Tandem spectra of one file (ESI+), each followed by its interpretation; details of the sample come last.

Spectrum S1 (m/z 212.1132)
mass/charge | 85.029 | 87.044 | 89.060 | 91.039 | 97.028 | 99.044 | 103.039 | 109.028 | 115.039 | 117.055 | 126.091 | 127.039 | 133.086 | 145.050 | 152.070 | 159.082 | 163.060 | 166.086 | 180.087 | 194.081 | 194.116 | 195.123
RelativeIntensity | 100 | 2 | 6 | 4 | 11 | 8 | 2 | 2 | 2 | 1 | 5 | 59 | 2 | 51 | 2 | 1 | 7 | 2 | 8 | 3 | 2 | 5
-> [M+NH4]+ of C7H14O6; a weak lead is Methyl beta-galactoside, COC1OC(CO)C(O)C(O)C1O or something close to it. Class: Organooxygen compounds. (p = 0.50). Observed at 55 s.
Fragment ions: 180.087 C6H14NO5+ (CH4O lost) | 163.060 C6H11O5+ (CH7NO lost) | 145.050 C6H9O4+ (CH9NO2 lost) | 127.039 C6H7O3+ (CH11NO3 lost) | 99.044 C5H7O2+ (C2H11NO4 lost) | 97.028 C5H5O2+ (C2H13NO4 lost) | 91.039 C3H7O3+ (C4H11NO3 lost) | 89.060 C4H9O2+ (C3H9NO4 lost) | 85.029 C4H5O2+ (C3H13NO4 lost)
Structure candidates for C7H14O6 [M+NH4]+, most likely first: Methyl beta-galactoside, COC1OC(CO)C(O)C(O)C1O: 0.50 | 1-(5-hydroxy-4-methoxy-1,3-dioxan-2-yl)ethane-1,2-diol, COC1OC(C(O)CO)OCC1O: 0.11 | none of these: 0.39

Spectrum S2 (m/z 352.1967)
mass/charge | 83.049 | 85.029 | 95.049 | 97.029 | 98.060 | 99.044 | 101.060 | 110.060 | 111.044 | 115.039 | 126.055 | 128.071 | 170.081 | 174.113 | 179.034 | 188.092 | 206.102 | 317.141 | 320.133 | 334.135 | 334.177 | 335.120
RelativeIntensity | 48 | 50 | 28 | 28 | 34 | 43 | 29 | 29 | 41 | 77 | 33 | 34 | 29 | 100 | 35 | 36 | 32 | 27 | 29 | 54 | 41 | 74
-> Tentative composition C15H30NO8+. This scan alone may not settle the call. (p = 0.85). Observed at 59 s.
Fragment ions: 206.102 C8H16NO5+ (C7H14O3 lost) | 188.092 C8H14NO4+ (C7H16O4 lost) | 179.034 C9H7O4+ (C6H23NO4 lost) | 174.113 C8H16NO3+ (C7H14O5 lost) | 170.081 C8H12NO3+ (C7H18O5 lost) | 128.071 C6H10NO2+ | 126.055 C6H8NO2+ | 115.039 C5H7O3+ | 111.044 C6H7O2+ | 110.060 C6H8NO+ | 101.060 C5H9O2+ | 99.044 C5H7O2+ | 98.060 C5H8NO+ | 97.029 C5H5O2+ | 95.049 C6H7O+ | 85.029 C4H5O2+ | 83.049 C5H7O+

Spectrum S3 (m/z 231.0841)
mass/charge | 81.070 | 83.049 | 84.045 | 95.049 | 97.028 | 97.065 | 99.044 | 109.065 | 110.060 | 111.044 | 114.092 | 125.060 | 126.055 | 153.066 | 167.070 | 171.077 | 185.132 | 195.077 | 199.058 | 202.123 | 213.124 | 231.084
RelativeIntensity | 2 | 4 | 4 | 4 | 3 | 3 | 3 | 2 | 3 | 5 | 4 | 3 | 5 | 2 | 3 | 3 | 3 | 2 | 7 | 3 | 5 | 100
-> Ion C8H16NaO6+, likely [M+Na]+ of C8H16O6; structure open. Observed at 57 s.

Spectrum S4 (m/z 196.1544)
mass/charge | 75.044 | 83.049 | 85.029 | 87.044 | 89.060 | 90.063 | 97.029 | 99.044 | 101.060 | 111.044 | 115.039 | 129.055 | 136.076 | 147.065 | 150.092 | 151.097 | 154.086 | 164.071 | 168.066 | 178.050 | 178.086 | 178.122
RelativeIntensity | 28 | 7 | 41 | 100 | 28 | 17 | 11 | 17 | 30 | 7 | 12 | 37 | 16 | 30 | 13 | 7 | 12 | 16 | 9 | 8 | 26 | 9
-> Ion C8H22NO4+, likely [M+NH4]+ of C8H18O4; structure open. (p = 0.84). Observed at 64 s.
Fragment ions: 151.097 C6H15O4+ (C2H7N lost) | 101.060 C5H9O2+ (C3H13NO2 lost) | 99.044 C5H7O2+ (C3H15NO2 lost) | 89.060 C4H9O2+ (C4H13NO2 lost) | 87.044 C4H7O2+ (C4H15NO2 lost) | 85.029 C4H5O2+ (C4H17NO2 lost) | 83.049 C5H7O+ (C3H15NO3 lost) | 75.044 C3H7O2+ (C5H15NO2 lost)

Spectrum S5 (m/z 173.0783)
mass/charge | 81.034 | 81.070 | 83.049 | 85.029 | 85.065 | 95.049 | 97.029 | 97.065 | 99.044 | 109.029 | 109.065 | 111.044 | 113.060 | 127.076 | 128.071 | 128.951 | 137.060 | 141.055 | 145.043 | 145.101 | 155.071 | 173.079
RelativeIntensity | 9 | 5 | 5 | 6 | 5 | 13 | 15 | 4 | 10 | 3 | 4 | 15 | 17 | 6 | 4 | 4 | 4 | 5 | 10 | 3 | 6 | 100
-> Tentative composition C6H14NaO4+. This scan alone may not settle the call. Observed at 68 s.

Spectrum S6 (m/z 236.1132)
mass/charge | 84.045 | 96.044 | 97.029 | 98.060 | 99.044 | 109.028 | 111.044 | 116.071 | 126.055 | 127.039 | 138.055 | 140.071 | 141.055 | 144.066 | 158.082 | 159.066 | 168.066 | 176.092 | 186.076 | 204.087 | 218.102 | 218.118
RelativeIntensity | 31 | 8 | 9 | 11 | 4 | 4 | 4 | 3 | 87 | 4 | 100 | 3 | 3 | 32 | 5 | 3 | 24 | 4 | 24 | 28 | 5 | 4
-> Likely Methyl 2-acetamido-2-deoxy-glucopyranoside, COC1OC(CO)C(O)C(O)C1NC(C)=O or a close isomer (C9H17NO6, [M+H]+). Class: Organooxygen compounds. (p = 0.78). Observed at 56 s.
Fragment ions: 218.102 C9H16NO5+ (H2O lost) | 204.087 C8H14NO5+ (CH4O lost) | 186.076 C8H12NO4+ (CH6O2 lost) | 168.066 C8H10NO3+ (CH8O3 lost) | 158.082 C7H12NO3+ (C2H6O3 lost) | 144.066 C6H10NO3+ (C3H8O3 lost) | 138.055 C7H8NO2+ (C2H10O4 lost) | 127.039 C6H7O3+ (C3H11NO3 lost) | 126.055 C6H8NO2+ (C3H10O4 lost) | 111.044 C6H7O2+ (C3H11NO4 lost) | 99.044 C5H7O2+ (C4H11NO4 lost) | 98.060 C5H8NO+ (C4H10O5 lost) | 97.029 C5H5O2+ (C4H13NO4 lost) | 96.044 C5H6NO+ (C4H12O5 lost) | 84.045 C4H6NO+ (C5H12O5 lost)

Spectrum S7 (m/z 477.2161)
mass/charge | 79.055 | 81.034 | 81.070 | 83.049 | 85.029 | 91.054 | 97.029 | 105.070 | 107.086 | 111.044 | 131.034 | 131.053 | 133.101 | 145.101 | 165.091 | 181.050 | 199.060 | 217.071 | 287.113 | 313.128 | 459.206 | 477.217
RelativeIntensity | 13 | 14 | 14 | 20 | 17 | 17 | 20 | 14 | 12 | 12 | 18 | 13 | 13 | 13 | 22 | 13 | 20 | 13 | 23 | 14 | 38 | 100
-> Precursor loses H2O to 459.206. Fragments with one fitting formula: 165.091 C10H13O2+, 145.101 C11H13+, 133.101 C10H13+, 131.034 C5H7O4+, 111.044 C6H7O2+, 107.086 C8H11+, 105.070 C8H9+, 97.029 C5H5O2+, 91.054 C7H7+, 85.029 C4H5O2+, 83.049 C5H7O+, 81.070 C6H9+, 81.034 C5H5O+, 79.055 C6H7+. Commonly read as 91.054 (benzyl or tropylium), though other structures fit. Tentative formulas, best first: C22H37O9S+ (100% of fragment height). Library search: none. Observed at 58 s.

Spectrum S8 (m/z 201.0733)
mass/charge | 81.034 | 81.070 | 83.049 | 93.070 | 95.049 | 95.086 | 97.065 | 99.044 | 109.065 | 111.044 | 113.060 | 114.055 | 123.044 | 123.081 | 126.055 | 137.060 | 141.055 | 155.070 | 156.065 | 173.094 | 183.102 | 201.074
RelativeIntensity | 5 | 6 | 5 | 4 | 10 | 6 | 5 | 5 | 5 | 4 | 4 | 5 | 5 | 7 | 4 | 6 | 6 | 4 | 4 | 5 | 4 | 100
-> Tentative composition C7H14NaO5+. Observed at 57 s.

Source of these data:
Source given for the study: environmental samples
Mass spectrometer: Q Exactive
Study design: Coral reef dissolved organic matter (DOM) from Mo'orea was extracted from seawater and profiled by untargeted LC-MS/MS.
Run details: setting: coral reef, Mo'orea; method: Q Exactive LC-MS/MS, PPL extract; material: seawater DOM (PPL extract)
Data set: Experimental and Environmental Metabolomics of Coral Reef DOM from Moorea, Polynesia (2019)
